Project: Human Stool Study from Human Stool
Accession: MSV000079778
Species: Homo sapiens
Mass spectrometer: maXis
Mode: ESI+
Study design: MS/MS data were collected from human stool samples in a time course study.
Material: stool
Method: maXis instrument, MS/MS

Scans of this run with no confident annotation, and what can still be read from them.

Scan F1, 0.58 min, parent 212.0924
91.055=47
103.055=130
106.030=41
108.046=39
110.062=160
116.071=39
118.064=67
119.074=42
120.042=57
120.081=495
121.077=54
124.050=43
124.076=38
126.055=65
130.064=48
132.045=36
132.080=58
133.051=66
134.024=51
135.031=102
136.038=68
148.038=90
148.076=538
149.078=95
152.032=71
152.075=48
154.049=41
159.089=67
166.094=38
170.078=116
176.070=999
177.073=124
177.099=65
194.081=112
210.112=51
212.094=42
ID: [M+H]+ of C10H13NO4; a weak lead is CC(O)CNc1c(O)cccc1C(=O)O or something close to it. Likely class: Benzene and substituted derivatives.
Structure candidates for C10H13NO4 [M+H]+, most likely first: CC(O)CNc1cc(C(=O)O)ccc1O, p=0.17; CC(O)CNc1c(O)cccc1C(=O)O, p=0.10; CC(O)CNc1ccc(O)c(C(=O)O)c1 (in silico), p=0.07; none of these, p=0.66
Peaks: 212.094: precursor; 194.081: C10H12NO3+; 176.070: C10H10NO2+; 154.049: C7H8NO3+; 152.032: C7H6NO3+; 148.076: C9H10NO+; 148.038: C8H6NO2+; 136.038: C7H6NO2+; 134.024: C7H4NO2+; 133.051: C5H9O4+; 132.080: C9H10N+; 130.064: C9H8N+; 126.055: C6H8NO2+; 120.081: C8H10N+; 118.064: C8H8N+; 110.062: C6H8NO+; 106.030: C6H4NO+; 103.055: C8H7+; 91.055: C7H7+

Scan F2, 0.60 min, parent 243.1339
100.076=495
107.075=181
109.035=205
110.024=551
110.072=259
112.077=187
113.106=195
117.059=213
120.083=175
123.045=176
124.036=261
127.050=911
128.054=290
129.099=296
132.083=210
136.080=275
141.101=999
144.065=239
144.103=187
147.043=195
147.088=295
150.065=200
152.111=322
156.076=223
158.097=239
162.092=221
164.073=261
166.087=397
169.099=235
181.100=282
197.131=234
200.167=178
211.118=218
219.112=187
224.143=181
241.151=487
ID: Best ion formula, uncertain: C11H19N2O4+.
Peaks: 169.099: C8H13N2O2+; 166.087: C9H12NO2+; 162.092: C10H12NO+; 147.043: C9H7O2+; 144.103: C7H14NO2+; 144.065: C6H10NO3+; 141.101: C7H13N2O+; 132.083: C9H10N+; 127.050: C5H7N2O2+; 123.045: C7H7O2+; 120.083: C8H10N+; 113.106: C6H13N2+; 112.077: C6H10NO+; 110.024: C5H4NO2+; 100.076: C5H10NO+

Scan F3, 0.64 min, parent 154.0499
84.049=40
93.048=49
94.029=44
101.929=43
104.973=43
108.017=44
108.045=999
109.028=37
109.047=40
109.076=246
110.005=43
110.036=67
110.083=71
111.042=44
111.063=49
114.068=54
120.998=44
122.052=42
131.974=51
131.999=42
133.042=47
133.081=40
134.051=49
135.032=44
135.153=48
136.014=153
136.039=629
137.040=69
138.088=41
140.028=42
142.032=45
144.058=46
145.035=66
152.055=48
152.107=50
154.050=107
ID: Likely formula C7H7NO3 ([M+H]+, ion C7H8NO3+).
Structure candidates for C7H7NO3 [M+H]+, most likely first: 3-Hydroxyanthranilic acid, Nc1c(O)cccc1C(=O)O, p=0.07; 5-Aminosalicylic acid, Nc1ccc(O)c(C(=O)O)c1, p=0.05; 4-hydroxy-3-hydroxyiminocyclohexa-1,5-diene-1-carbaldehyde, O=CC1=CC(=NO)C(O)C=C1, p=0.04; none of these, p=0.84
Peaks: 154.050: precursor; 136.039: C7H6NO2+; 108.045: C6H6NO+; 94.029: C5H4NO+

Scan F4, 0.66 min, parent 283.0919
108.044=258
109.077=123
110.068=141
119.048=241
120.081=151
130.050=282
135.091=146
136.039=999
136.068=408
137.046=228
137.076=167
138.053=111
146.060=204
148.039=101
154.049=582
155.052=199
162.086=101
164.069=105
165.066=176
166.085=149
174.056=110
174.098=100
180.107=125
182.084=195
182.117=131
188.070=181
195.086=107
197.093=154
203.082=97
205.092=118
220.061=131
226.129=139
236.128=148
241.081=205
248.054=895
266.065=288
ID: Best ion formula, uncertain: C12H15N2O6+.
Structure candidates for C12H14N2O6 [M+H]+, most likely first: NC(CCC(=O)Nc1ccc(O)c(C(=O)O)c1)C(=O)O, p=0.15; NC(CCC(=O)Nc1cc(C(=O)O)ccc1O)C(=O)O (in silico), p=0.03; none of these, p=0.82
Peaks: 266.065: C12H12NO6+; 248.054: C12H10NO5+; 241.081: C10H13N2O5+; 220.061: C11H10NO4+; 203.082: C11H11N2O2+; 197.093: C9H13N2O3+; 188.070: C11H10NO2+; 174.056: C10H8NO2+; 166.085: C9H12NO2+; 165.066: C8H9N2O2+; 164.069: C9H10NO2+; 154.049: C7H8NO3+; 148.039: C8H6NO2+; 146.060: C9H8NO+; 137.046: C4H9O5+; 136.039: C7H6NO2+; 135.091: C8H11N2+; 130.050: C5H8NO3+; 120.081: C8H10N+; 119.048: C8H7O+; 109.077: C6H9N2+; 108.044: C6H6NO+

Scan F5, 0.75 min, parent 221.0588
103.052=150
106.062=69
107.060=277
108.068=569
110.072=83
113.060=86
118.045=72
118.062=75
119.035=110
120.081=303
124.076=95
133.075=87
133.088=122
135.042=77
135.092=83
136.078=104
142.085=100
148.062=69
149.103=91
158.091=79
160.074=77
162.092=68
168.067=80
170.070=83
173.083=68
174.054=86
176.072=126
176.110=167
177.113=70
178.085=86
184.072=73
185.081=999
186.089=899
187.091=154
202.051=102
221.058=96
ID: Best ion formula, uncertain: C10H10ClN4+.
Peaks: 221.058: precursor; 185.081: C10H9N4+; 173.083: C9H9N4+; 170.070: C10H8N3+; 133.075: C8H9N2+; 120.081: C8H10N+; 119.035: C5H3N4+; 107.060: C6H7N2+

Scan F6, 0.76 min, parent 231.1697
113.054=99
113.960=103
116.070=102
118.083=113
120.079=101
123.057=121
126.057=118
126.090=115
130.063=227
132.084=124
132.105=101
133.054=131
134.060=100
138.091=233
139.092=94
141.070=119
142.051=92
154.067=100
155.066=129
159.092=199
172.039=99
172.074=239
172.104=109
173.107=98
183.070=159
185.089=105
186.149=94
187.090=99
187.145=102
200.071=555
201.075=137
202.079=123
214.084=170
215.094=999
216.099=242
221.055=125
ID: Best ion formula, uncertain: C11H23N2O3+. This scan alone may not settle the call. Some main peaks are unassigned, so the spectrum may be mixed.

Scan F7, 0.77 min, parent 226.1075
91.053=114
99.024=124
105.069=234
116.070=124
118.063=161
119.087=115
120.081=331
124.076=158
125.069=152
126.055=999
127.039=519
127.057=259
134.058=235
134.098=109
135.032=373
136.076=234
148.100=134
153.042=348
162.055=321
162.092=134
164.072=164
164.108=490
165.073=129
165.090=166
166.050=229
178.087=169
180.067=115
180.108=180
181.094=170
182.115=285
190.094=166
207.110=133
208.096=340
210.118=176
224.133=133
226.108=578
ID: Best ion formula, uncertain: C11H16NO4+.
Peaks: 226.108: precursor; 208.096: C11H14NO3+; 182.115: C10H16NO2+; 180.067: C9H10NO3+; 178.087: C10H12NO2+; 166.050: C8H8NO3+; 165.090: C10H13O2+; 164.108: C10H14NO+; 164.072: C9H10NO2+; 162.092: C10H12NO+; 162.055: C9H8NO2+; 136.076: C8H10NO+; 134.098: C9H12N+; 127.039: C6H7O3+; 126.055: C6H8NO2+; 124.076: C7H10NO+; 120.081: C8H10N+; 119.087: C9H11+; 116.070: C5H10NO2+; 105.069: C8H9+; 91.053: C7H7+

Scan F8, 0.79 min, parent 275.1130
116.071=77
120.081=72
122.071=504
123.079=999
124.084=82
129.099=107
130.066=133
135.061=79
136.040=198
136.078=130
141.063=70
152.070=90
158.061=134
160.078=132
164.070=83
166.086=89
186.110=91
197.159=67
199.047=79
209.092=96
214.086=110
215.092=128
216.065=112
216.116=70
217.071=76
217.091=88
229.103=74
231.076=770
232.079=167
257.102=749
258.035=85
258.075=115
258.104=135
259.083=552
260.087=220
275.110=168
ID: Likely formula C13H14N4O3 ([M+H]+, ion C13H15N4O3+). Likely class: Benzene and substituted derivatives. This scan alone may not settle the call.
Peaks: 259.083: C12H11N4O3+; 257.102: C13H13N4O2+; 231.076: C12H11N2O3+; 217.071: C10H9N4O2+; 216.065: C12H10NO3+; 215.092: C11H11N4O+; 209.092: C10H13N2O3+; 166.086: C9H12NO2+; 164.070: C9H10NO2+; 158.061: C10H8NO+; 152.070: C8H10NO2+; 136.078: C8H10NO+; 136.040: C7H6NO2+; 130.066: C9H8N+; 122.071: C6H8N3+; 120.081: C8H10N+; 116.071: C5H10NO2+

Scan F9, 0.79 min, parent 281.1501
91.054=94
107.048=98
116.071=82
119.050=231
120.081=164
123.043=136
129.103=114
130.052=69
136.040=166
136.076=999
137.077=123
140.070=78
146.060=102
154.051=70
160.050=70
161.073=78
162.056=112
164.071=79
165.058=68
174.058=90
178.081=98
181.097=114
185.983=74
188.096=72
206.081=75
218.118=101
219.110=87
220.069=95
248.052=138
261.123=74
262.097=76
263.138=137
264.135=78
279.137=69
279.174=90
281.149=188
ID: Likely formula C14H20N2O4 ([M+H]+, ion C14H21N2O4+). This scan alone may not settle the call.
Peaks: 281.149: precursor; 263.138: C14H19N2O3+; 218.118: C13H16NO2+; 206.081: C11H12NO3+; 181.097: C9H13N2O2+; 164.071: C9H10NO2+; 162.056: C9H8NO2+; 154.051: C7H8NO3+; 146.060: C9H8NO+; 140.070: C7H10NO2+; 136.076: C8H10NO+; 136.040: C7H6NO2+; 129.103: C6H13N2O+; 123.043: C7H7O2+; 120.081: C8H10N+; 119.050: C8H7O+; 116.071: C5H10NO2+; 107.048: C7H7O+; 91.054: C7H7+

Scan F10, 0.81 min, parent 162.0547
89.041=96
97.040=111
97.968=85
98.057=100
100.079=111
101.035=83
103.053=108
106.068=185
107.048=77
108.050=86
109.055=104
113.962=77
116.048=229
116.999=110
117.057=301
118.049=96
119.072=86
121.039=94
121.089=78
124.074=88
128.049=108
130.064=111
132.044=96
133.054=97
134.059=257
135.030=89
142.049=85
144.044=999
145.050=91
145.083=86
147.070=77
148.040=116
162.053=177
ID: Likely formula C9H7NO2 ([M+H]+, ion C9H8NO2+).
Peaks: 148.040: C8H6NO2+; 144.044: C9H6NO+; 134.059: C8H8NO+; 132.044: C8H6NO+; 116.048: C8H6N+; 107.048: C7H7O+; 103.053: C8H7+

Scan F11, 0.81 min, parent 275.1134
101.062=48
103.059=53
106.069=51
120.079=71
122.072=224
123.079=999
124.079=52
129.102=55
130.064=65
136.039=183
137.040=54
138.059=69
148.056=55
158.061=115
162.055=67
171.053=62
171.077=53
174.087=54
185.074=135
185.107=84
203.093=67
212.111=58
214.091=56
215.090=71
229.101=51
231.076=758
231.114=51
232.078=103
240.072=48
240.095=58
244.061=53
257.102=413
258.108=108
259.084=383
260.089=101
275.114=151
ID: Likely formula C13H14N4O3 ([M+H]+, ion C13H15N4O3+). Likely class: Benzene and substituted derivatives. This scan alone may not settle the call.
Peaks: 275.114: precursor; 259.084: C12H11N4O3+; 257.102: C13H13N4O2+; 231.076: C12H11N2O3+; 203.093: C10H11N4O+; 185.107: C12H13N2+; 171.077: C7H11N2O3+; 171.053: C5H7N4O3+; 162.055: C9H8NO2+; 158.061: C10H8NO+; 136.039: C7H6NO2+; 130.064: C9H8N+; 122.072: C6H8N3+; 101.062: C5H9O2+

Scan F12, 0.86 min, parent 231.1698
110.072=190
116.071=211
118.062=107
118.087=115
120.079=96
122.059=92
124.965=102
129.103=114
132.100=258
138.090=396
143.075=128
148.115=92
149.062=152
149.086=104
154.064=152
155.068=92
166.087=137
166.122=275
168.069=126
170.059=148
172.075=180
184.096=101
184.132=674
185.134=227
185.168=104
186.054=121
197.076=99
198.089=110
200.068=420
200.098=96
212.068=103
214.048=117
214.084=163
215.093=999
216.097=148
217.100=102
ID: Best ion formula, uncertain: C11H23N2O3+. This scan alone may not settle the call. Some main peaks are unassigned, so the spectrum may be mixed.

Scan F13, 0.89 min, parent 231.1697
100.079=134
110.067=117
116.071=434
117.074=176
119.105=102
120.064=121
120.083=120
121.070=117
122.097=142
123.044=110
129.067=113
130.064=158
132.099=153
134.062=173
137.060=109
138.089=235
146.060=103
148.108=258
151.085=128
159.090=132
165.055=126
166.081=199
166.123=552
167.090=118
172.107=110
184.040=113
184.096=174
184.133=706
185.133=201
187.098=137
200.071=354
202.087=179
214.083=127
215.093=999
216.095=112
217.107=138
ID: Best ion formula, uncertain: C11H23N2O3+. This scan alone may not settle the call. Some main peaks are unassigned, so the spectrum may be mixed.

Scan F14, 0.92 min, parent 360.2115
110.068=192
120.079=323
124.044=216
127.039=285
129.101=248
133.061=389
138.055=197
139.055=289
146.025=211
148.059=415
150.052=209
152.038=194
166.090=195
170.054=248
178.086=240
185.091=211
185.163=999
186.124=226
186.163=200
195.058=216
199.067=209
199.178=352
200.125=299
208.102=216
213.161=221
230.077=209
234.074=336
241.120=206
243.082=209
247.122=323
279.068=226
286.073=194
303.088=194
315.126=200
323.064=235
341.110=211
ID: Low-mass fragments fit 170.054 C6H8N3O3+.

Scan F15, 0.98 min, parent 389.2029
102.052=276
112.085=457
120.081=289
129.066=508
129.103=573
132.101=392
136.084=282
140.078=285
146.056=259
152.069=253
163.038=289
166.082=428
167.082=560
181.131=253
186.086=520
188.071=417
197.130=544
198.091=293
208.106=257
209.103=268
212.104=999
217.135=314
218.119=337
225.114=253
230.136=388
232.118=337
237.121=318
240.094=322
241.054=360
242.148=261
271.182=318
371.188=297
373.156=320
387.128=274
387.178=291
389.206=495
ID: Best ion formula, uncertain: C16H29N4O7+. The call may need more than this one scan.
Peaks: 389.206: precursor; 371.188: C16H27N4O6+; 242.148: C11H20N3O3+; 232.118: C10H18NO5+; 230.136: C11H20NO4+; 218.119: C13H16NO2+; 217.135: C13H17N2O+; 212.104: C9H14N3O3+; 198.091: C13H12NO+; 197.130: C10H17N2O2+; 188.071: C11H10NO2+; 186.086: C7H12N3O3+; 181.131: C5H17N4O3+; 167.082: C8H11N2O2+; 166.082: C4H12N3O4+; 163.038: C9H7O3+; 146.056: C4H8N3O3+; 132.101: C6H14NO2+; 129.103: C6H13N2O+; 129.066: C5H9N2O2+; 120.081: C8H10N+; 112.085: C5H10N3+

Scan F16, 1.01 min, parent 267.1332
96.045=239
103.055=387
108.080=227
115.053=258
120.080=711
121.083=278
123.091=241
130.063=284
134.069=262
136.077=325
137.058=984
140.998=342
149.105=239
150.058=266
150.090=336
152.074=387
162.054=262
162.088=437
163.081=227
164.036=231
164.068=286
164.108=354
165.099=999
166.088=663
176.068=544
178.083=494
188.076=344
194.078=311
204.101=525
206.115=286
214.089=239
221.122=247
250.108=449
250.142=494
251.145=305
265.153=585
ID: Neutral losses: NH3 to 250.108. Tentative formulas, best first: C13H19N2O4+ (score 0.75, explains 58%). Top candidate: [M+H]+ of C13H18N2O4. Assuming C13H19N2O4+: fragments: 250.108 C13H16NO4+, 214.089 C13H12NO2+, 204.101 C12H14NO2+, 166.088 C9H12NO2+, 164.108 C10H14NO+, 162.054 C9H8NO2+, 150.090 C9H12NO+, 137.058 C8H9O2+, 136.077 C8H10NO+, 123.091 C7H11N2+, 120.080 C8H10N+, 115.053 C9H7+, 108.080 C7H10N+, 103.055 C8H7+, 96.045 C5H6NO+.
